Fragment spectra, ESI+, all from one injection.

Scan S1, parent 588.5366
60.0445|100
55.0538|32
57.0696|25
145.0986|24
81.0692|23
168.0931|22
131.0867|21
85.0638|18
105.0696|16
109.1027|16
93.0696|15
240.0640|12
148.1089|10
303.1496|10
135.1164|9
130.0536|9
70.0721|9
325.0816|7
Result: Ion formula probably C38H70NO3+. Estimated probability 0.53. RT = 632 s

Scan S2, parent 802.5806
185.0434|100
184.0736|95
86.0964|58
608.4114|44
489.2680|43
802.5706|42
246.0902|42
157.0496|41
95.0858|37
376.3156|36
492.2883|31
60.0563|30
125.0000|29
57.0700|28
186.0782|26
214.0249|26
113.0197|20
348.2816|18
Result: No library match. No formula scored well. Small ions: 95.0858 C7H11+, 86.0964 C5H12N+, 57.0700 C4H9+. RT = 631 s

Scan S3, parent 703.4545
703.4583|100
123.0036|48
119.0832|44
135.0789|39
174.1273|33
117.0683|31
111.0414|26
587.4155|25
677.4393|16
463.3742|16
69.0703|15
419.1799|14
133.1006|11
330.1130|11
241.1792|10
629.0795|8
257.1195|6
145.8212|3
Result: Likely formula C42H64O7 ([M+Na]+, ion C42H64NaO7+). A better scan would help confirm this. Estimated probability 0.78. RT = 633 s.
Possible structures for C42H64O7 [M+Na]+ (probability): CCCCCCCCCCCCCCCCCC(=O)OCC(O)C1OC(c2ccc(C)c(C)c2)OC2COC(c3ccc(C)c(C)c3)OC21: 0.35; none of these: 0.65

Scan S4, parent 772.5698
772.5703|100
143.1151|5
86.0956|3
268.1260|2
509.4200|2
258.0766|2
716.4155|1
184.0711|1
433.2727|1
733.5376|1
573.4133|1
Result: Ion formula probably C44H79NNaO8+. This ion alone may not settle the call. Estimated probability 0.76. RT = 624 s

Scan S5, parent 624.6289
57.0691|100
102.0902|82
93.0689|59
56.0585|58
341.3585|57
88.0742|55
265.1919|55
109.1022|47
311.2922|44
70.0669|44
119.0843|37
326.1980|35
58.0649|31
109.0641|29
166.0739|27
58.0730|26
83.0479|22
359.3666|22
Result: Ion formula probably C40H82NO3+. RT = 629 s

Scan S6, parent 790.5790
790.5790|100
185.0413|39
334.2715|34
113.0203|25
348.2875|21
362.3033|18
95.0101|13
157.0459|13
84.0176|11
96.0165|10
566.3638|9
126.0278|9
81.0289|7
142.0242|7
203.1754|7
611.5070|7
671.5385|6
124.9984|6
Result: Ion formula probably C46H81NO7P+. A better scan would help confirm this. RT = 624 s

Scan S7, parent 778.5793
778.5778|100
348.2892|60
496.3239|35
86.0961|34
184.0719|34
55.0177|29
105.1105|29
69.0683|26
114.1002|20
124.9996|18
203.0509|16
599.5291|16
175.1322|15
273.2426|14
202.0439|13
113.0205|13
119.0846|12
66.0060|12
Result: Ion formula probably C45H81NO7P+. A better scan would help confirm this. Estimated probability 0.55. RT = 626 s

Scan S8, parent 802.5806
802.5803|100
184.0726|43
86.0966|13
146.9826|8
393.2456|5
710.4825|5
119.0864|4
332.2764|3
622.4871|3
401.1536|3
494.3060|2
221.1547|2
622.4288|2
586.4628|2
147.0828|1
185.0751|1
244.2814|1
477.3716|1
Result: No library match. No formula scored well. Small ions: 119.0864 C9H11+, 86.0966 C5H12N+. RT = 633 s

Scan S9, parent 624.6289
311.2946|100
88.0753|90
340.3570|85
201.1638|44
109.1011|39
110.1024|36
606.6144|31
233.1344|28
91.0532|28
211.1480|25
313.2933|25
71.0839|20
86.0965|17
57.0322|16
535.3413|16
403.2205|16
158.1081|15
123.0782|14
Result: Ion formula probably C40H82NO3+. Estimated probability 0.90. RT = 628 s

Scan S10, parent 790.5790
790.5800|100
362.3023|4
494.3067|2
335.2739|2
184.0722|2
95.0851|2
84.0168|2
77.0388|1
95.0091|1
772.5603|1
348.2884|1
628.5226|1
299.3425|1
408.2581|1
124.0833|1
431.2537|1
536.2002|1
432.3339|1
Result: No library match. No formula scored well. Mass differences fit C6H10O5 to 628.5226. Small ions: 95.0851 C7H11+, 77.0388 C6H5+. RT = 627 s

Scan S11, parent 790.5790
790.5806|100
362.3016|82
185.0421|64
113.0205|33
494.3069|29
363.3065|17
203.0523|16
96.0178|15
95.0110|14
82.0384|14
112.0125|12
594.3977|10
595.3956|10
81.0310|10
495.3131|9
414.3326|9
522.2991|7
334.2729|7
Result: Probably HexCer 38:3;O3, C44H81NO9, as [M+Na]+. Estimated probability 0.73. RT = 629 s

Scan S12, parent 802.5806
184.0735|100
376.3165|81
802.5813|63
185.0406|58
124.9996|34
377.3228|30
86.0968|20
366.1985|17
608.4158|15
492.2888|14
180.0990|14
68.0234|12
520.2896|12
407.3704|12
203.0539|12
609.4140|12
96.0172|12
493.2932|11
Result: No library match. No formula scored well. Small ions: 86.0968 C5H12N+, 68.0234 C2H2N3+. RT = 628 s

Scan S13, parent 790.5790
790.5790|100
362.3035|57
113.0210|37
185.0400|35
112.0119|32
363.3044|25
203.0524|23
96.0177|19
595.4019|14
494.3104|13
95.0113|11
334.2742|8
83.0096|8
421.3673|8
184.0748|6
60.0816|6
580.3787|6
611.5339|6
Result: Probably HexCer 38:3;O3, C44H81NO9, as [M+Na]+. Estimated probability 0.71. RT = 628 s

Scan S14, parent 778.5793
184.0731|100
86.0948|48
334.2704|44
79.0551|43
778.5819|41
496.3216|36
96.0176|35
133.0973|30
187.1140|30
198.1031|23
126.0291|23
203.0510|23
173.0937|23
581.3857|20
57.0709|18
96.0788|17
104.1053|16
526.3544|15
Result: Ion formula probably C45H81NO7P+. A better scan would help confirm this. RT = 627 s

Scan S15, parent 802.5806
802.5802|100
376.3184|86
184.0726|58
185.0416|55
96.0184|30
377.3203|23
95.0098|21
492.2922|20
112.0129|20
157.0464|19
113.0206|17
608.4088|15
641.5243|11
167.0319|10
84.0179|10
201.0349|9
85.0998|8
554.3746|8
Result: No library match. No formula scored well. Small ions: 96.0184 C3H2N3O+. RT = 627 s

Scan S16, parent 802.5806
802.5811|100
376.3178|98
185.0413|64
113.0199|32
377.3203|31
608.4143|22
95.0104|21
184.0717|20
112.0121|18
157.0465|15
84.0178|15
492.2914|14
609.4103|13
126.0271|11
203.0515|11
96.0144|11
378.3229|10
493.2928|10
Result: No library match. No formula scored well. RT = 623 s

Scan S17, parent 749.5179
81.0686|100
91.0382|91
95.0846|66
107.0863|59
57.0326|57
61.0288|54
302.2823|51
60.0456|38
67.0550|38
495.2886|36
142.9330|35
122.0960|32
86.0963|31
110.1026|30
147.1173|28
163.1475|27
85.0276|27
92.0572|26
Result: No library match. No formula scored well. Small ions: 107.0863 C8H11+, 95.0846 C7H11+, 91.0382 C3H7O3+. RT = 623 s

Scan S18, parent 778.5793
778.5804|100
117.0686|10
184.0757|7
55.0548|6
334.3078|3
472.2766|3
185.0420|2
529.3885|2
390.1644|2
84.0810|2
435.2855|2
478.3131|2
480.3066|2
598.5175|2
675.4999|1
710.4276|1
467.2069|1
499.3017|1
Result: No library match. No formula scored well. Mass differences fit C6H12O6 to 598.5175. Small ions: 84.0810 C5H10N+, 55.0548 C4H7+. RT = 626 s

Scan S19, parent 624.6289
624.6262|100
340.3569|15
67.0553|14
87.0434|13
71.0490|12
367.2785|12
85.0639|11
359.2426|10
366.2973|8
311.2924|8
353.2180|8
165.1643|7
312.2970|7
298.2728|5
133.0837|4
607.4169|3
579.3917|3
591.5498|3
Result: Ion formula probably C40H82NO3+. RT = 628 s

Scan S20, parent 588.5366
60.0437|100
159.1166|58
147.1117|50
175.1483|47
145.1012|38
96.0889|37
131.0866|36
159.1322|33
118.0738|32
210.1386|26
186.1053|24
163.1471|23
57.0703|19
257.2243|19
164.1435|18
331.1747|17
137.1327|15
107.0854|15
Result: Ion formula probably C38H70NO3+. A better scan would help confirm this. Estimated probability 0.82. RT = 632 s

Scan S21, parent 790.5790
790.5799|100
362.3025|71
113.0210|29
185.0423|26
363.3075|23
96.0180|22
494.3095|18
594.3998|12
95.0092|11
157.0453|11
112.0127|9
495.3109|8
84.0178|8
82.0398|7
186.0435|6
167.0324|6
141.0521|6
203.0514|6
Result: Probably HexCer 38:3;O3, C44H81NO9, as [M+Na]+. Estimated probability 0.74. RT = 631 s

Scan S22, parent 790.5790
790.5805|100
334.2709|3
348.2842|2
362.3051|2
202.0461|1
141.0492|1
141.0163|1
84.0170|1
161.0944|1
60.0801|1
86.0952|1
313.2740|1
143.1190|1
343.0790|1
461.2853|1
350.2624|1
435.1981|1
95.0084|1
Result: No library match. No formula scored well. Small ions: 60.0801 C3H10N+. RT = 623 s

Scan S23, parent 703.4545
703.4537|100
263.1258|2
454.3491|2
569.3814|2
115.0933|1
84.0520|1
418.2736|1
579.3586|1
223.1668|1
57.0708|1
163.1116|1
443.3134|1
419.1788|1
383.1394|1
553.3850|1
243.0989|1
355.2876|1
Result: Likely formula C42H64O7 ([M+Na]+, ion C42H64NaO7+). A better scan would help confirm this. Estimated probability 0.78. RT = 632 s.
Possible structures for C42H64O7 [M+Na]+ (probability): CCCCCCCCCCCCCCCCCC(=O)OCC(O)C1OC(c2ccc(C)c(C)c2)OC2COC(c3ccc(C)c(C)c3)OC21: 0.35; none of these: 0.65

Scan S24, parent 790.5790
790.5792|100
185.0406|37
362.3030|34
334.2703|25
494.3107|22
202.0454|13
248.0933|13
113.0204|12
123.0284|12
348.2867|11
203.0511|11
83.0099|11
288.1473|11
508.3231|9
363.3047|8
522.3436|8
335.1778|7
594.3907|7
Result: Ion formula probably C46H81NO7P+. A better scan would help confirm this. RT = 627 s

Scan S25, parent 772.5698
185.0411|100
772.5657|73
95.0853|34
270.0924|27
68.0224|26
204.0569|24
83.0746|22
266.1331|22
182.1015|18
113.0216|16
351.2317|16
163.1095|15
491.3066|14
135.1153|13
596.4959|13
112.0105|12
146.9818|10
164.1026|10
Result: Ion formula probably C44H79NNaO8+. This ion alone may not settle the call. Estimated probability 0.75. RT = 624 s

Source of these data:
Species: Tunicata
Acquired on: 6545 Q-TOF LC/MS
Study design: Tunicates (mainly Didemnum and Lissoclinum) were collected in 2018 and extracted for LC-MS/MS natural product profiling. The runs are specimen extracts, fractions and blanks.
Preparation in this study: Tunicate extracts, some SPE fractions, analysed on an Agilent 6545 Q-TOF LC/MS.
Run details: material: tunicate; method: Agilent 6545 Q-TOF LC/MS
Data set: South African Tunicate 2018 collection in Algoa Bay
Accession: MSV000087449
